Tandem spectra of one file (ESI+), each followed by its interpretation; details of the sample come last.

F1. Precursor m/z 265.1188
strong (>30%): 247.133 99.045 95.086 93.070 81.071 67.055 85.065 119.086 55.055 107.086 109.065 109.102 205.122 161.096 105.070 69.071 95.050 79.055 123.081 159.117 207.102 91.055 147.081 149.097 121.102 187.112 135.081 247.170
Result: The ion is C13H17N2O4+. Class: Carboxylic acids and derivatives. A better scan would help confirm this. RT 452 s.
Assigned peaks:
207.102 C12H15O3+ (CH2N2O lost)
161.096 C11H13O+
159.117 C12H15+
149.097 C10H13O+
147.081 C10H11O+
135.081 C9H11O+
123.081 C8H11O+
121.102 C9H13+
119.086 C9H11+
109.102 C8H13+
109.065 C7H9O+
107.086 C8H11+
105.070 C8H9+
99.045 C5H7O2+
95.086 C7H11+
95.050 C6H7O+
93.070 C7H9+
91.055 C7H7+
85.065 C5H9O+
81.071 C6H9+
79.055 C6H7+
69.071 C5H9+
67.055 C5H7+
55.055 C4H7+

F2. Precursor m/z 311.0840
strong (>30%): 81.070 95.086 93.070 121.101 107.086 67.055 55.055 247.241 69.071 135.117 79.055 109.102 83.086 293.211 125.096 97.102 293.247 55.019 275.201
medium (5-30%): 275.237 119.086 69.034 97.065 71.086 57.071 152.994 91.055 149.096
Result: Small ions: 119.086 C9H11+, 109.102 C8H13+, 107.086 C8H11+, 97.102 C7H13+, 95.086 C7H11+, 93.070 C7H9+, 91.055 C7H7+, 83.086 C6H11+, 81.070 C6H9+, 79.055 C6H7+, 71.086 C5H11+, 69.071 C5H9+, 69.034 C4H5O+, 67.055 C5H7+, 57.071 C4H9+, 55.055 C4H7+, 55.019 C3H3O+. Ranked ion formulas (unconfirmed): C19H16ClO2+ (score 0.46, explains 79%); C18H16O3P+ (score 0.37, explains 79%). RT 447 s.

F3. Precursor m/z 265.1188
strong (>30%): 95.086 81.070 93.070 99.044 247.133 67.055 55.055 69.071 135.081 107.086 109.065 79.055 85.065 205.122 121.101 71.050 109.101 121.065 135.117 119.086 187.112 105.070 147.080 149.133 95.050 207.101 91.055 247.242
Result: Ion C13H17N2O4+, likely [M+H]+ of C13H16N2O4; structure open. A better scan would help confirm this. RT 449 s.
Candidates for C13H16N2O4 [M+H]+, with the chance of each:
Phenylacetylglutamine, NC(=O)CCC(NC(=O)Cc1ccccc1)C(=O)O (23%)
none of these (77%)
Assigned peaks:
207.101 C12H15O3+ (CH2N2O lost)
149.133 C11H17+
147.080 C10H11O+
135.117 C10H15+
135.081 C9H11O+
121.101 C9H13+
121.065 C8H9O+
119.086 C9H11+
109.101 C8H13+
109.065 C7H9O+
107.086 C8H11+
105.070 C8H9+
99.044 C5H7O2+
95.086 C7H11+
95.050 C6H7O+
93.070 C7H9+
91.055 C7H7+
85.065 C5H9O+
81.070 C6H9+
79.055 C6H7+
71.050 C4H7O+
69.071 C5H9+
67.055 C5H7+
55.055 C4H7+

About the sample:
Source given for the study: chemicals
Mass spectrometer: Q Exactive Plus
Material: hydroxybupropion
Setting: Metal surface
Dose: 0.001 uM
Time: 45 min
Project: Swabbing Project Massive Documents data
Repository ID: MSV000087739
